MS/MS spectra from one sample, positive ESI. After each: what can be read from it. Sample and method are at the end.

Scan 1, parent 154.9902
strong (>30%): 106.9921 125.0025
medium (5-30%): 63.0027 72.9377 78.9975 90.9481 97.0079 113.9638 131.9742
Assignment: Probably not a sample metabolite as such: iron adduct ion, FeC4H7N2O+. This scan alone may not settle the call. RT = 131 s

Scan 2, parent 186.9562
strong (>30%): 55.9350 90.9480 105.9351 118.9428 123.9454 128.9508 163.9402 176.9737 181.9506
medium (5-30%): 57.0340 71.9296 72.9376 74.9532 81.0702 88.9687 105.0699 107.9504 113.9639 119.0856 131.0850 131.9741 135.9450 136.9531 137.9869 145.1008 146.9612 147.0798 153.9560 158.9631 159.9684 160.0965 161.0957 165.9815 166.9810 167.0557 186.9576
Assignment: Reads as inorganic or metal-containing ion. RT = 131 s

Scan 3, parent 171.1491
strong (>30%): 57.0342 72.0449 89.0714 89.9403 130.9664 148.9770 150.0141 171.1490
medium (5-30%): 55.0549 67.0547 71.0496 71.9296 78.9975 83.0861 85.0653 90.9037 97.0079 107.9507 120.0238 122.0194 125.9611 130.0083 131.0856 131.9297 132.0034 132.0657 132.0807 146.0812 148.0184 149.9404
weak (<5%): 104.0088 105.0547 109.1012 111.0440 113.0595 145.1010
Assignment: Composition C9H19N2O+; not identified further. Much of the strong signal is not assigned to this ion. RT = 132 s

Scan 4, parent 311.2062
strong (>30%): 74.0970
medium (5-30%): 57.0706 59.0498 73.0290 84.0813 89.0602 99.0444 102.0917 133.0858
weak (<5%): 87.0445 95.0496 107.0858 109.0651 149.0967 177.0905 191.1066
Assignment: Tentative composition C14H31O7+. Another ion of the same compound would help confirm this. Much of the strong signal is not assigned to this ion. RT = 131 s

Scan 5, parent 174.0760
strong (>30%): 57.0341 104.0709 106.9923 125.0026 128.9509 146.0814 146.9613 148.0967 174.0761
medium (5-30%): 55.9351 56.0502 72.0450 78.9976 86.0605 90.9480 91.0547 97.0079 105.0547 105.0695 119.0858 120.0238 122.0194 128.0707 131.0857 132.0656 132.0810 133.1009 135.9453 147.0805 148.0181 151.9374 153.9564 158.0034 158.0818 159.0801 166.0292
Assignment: Tentative composition C7H12NO4+. Much of the strong signal is not assigned to this ion. RT = 132 s

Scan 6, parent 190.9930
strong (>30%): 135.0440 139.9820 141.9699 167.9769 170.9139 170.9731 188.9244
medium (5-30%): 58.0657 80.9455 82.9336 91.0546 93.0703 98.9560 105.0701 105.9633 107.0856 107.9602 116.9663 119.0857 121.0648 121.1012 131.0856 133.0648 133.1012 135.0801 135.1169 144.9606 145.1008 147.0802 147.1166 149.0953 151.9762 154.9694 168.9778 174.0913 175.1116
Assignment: Reads as inorganic or metal-containing ion. This scan alone may not settle the call. RT = 134 s

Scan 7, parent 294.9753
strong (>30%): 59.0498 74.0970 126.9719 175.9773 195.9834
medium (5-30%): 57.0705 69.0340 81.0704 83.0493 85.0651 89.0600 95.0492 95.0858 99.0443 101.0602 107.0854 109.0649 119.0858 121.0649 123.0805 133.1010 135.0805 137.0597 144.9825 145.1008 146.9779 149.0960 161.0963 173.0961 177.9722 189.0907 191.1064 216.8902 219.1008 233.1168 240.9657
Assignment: Fragments with one fitting formula: 89.0600 C4H9O2+, 85.0651 C5H9O+, 83.0493 C5H7O+, 81.0704 C6H9+, 74.0970 C4H12N+, 69.0340 C4H5O+, 59.0498 C3H7O+, 57.0705 C4H9+. Possible markers: 89.0600 (polyethylene glycol unit). RT = 136 s

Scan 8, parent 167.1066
strong (>30%): 81.0704 [C6H9+ loss of C4H6O2] 84.9602 107.0859 [C8H11+ loss of C2H4O2] 109.0650 [C7H9O+ loss of C3H6O] 116.9663 121.1013 [C9H13+ loss of CH2O2] 125.0962 [C8H13O+ loss of C2H2O] 128.9509 139.9821 146.9615
medium (5-30%): 55.0549 [C4H7+ loss of C6H8O2] 55.9349 57.0705 [C4H9+ loss of C6H6O2] 67.0549 [C5H7+ loss of C5H8O2] 69.0341 [C4H5O+ loss of C6H10O] 79.0548 [C6H7+ loss of C4H8O2] 80.9455 83.0496 [C5H7O+ loss of C5H8O] 83.0861 [C6H11+ loss of C4H4O2] 85.0288 [C4H5O2+ loss of C6H10] 85.0653 [C5H9O+ loss of C5H6O] 88.9688 93.0703 [C7H9+ loss of C3H6O2] 95.0861 [C7H11+ loss of C3H4O2] 97.1015 [C7H13+ loss of C3H2O2] 109.1013 [C8H13+ loss of C2H2O2] 111.0442 [C6H7O2+ loss of C4H8] 121.0650 [C8H9O+ loss of C2H6O] 123.0807 [C8H11O+ loss of C2H4O] 123.1171 [C9H15+ loss of CO2] 124.1118 125.0603 [C7H9O2+ loss of C3H6] 144.9610 149.0962 [C10H13O+ loss of H2O] 154.9688 167.1058 [C10H15O2+ precursor]
Assignment: Likely formula C10H14O2 ([M+H]+, ion C10H15O2+). RT = 135 s

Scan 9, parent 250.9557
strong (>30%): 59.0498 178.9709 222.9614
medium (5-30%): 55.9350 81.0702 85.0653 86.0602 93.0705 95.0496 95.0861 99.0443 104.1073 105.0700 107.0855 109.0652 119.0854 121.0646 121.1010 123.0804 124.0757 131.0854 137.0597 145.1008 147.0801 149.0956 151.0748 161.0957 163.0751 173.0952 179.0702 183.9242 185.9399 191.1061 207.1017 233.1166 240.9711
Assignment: Tentative composition C7H11Cl4O+. RT = 130 s

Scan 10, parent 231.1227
strong (>30%): 83.0860 [C6H11+ loss of C5H8O5] 111.0807 [C7H11O+ loss of C4H8O4] 136.0505 175.0962 [C8H15O4+ loss of C3H4O]
medium (5-30%): 55.0549 [C4H7+ loss of C7H12O5] 57.0342 [C3H5O+ loss of C8H14O4] 69.0706 [C5H9+ loss of C6H10O5] 73.0290 [C3H5O2+ loss of C8H14O3] 81.0702 [C6H9+ loss of C5H10O5] 84.9601 86.0604 93.0701 [C7H9+ loss of C4H10O5] 95.0859 [C7H11+ loss of C4H8O5] 105.0702 [C8H9+ loss of C3H10O5] 109.0651 [C7H9O+ loss of C4H10O4] 121.0648 [C8H9O+ loss of C3H10O4] 131.0855 [C10H11+ loss of CH8O5] 139.0752 [C8H11O2+ loss of C3H8O3] 143.0860 145.1019 147.0804 [C10H11O+ loss of CH8O4] 149.0961 [C10H13O+ loss of CH6O4] 157.0860 [C8H13O3+ loss of C3H6O2] 157.1010 159.0802 [C11H11O+ loss of H8O4] 159.1163 173.0955 173.1324 175.0752 187.1118 188.9246 190.1226 193.9306 208.9547 211.9405 231.1224 [C11H19O5+ precursor]
Assignment: Tentative composition C11H19O5+. RT = 135 s

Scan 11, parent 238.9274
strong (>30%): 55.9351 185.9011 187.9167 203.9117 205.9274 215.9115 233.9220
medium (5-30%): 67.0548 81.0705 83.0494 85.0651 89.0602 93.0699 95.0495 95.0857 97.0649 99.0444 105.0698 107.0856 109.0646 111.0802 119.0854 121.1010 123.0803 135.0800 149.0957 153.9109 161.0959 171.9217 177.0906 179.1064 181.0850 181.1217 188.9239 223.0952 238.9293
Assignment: Probably not a sample metabolite as such: iron adduct ion, FeC4H6NO5Cl+. RT = 133 s

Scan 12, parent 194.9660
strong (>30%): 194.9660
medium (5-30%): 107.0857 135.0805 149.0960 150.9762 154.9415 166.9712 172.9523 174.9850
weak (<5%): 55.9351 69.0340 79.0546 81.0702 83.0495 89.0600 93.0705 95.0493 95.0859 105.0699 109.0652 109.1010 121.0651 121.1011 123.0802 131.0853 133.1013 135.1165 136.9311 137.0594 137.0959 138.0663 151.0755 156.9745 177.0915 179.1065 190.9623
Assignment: Precursor loses CO to 166.9712, CO2 to 150.9762. RT = 133 s

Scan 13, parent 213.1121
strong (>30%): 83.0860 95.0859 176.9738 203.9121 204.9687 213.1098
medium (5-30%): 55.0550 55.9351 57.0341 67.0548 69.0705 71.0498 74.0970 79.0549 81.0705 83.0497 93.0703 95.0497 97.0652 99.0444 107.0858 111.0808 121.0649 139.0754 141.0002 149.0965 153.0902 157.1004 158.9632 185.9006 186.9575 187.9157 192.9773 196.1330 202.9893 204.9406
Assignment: Tentative composition C11H17O4+. Another ion of the same compound would help confirm this. Much of the strong signal is not assigned to this ion. RT = 135 s

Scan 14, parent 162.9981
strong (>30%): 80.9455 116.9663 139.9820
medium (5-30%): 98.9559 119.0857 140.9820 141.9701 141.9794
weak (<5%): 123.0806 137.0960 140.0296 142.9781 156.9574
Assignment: Reads as inorganic or metal-containing ion. RT = 136 s

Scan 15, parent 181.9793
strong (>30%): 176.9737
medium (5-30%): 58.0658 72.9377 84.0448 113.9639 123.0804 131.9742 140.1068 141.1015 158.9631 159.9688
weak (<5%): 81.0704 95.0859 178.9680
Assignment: Reads as inorganic or metal-containing ion. RT = 133 s

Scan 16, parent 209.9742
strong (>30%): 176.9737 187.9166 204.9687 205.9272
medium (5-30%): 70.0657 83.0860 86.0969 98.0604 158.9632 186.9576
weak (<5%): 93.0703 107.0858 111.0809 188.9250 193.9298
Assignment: Not annotated. RT = 134 s

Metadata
Source given for the study: environmental samples
Acquired on: Q Exactive HF
Preparation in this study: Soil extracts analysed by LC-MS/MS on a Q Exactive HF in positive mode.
Setting: forest
Material: forest soil
Method: positive mode LC-MS/MS, Q Exactive HF
Study: Tuebingen Forest Soil Meta-Metabolome
Accession: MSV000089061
